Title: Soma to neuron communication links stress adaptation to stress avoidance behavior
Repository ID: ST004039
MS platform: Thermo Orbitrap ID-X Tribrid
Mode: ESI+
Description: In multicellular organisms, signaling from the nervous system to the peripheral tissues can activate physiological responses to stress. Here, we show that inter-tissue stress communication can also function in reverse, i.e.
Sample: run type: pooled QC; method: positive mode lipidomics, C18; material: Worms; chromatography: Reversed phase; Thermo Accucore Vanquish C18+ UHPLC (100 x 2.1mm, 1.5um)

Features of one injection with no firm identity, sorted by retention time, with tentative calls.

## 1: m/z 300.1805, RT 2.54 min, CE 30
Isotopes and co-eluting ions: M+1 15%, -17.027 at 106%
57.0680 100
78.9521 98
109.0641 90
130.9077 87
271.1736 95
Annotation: Tentative composition C15H26NO5+. Some main peaks are unassigned, so the spectrum may be mixed.

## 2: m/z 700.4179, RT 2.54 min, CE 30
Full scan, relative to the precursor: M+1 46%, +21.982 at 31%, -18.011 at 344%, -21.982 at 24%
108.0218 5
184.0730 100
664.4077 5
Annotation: A weak lead: PS 30:4, C36H62NO10P, [M+H]+. Confidence 0.55.
Annotated peaks: m/z 184.0730 C5H15NO4P+

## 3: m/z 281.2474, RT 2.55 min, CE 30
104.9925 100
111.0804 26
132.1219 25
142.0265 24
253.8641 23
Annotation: Tentative composition C18H33O2+. A better scan would help confirm this. Some main peaks are unassigned, so the spectrum may be mixed. The spectrum may be mixed.

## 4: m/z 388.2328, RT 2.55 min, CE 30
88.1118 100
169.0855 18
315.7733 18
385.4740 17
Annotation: Tentative composition C19H34NO7+. This ion alone may not settle the call. Confidence 0.78. The spectrum may be mixed.
Annotated peaks: m/z 169.0855 C9H13O3+ | m/z 88.1118 C5H14N+

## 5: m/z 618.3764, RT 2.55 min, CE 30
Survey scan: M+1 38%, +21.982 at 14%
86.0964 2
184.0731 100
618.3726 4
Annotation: Tentative composition C31H57NO9P+.
Annotated peaks: m/z 618.3726 C31H57NO9P+ precursor | m/z 184.0731 C5H15NO4P+

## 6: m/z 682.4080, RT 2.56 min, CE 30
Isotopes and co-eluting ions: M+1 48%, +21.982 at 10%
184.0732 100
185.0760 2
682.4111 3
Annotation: A weak lead: PS 30:4, C36H62NO10P, [M+H-H2O]+. A better scan would help confirm this. Confidence 0.67.
Annotated peaks: m/z 682.4111 C36H61NO9P+ precursor | m/z 184.0732 C5H15NO4P+

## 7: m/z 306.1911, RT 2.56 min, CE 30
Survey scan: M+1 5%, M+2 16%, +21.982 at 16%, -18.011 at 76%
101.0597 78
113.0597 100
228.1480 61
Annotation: Tentative composition C14H28NO6+. Confidence 0.59.
Annotated peaks: m/z 113.0597 C6H9O2+ | m/z 101.0597 C5H9O2+

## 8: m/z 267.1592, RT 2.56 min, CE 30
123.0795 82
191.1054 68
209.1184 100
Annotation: Tentative composition C15H23O4+. Confidence 0.85. The spectrum may be mixed.
Annotated peaks: m/z 191.1054 C12H15O2+ (C3H8O2 lost) | m/z 123.0795 C8H11O+
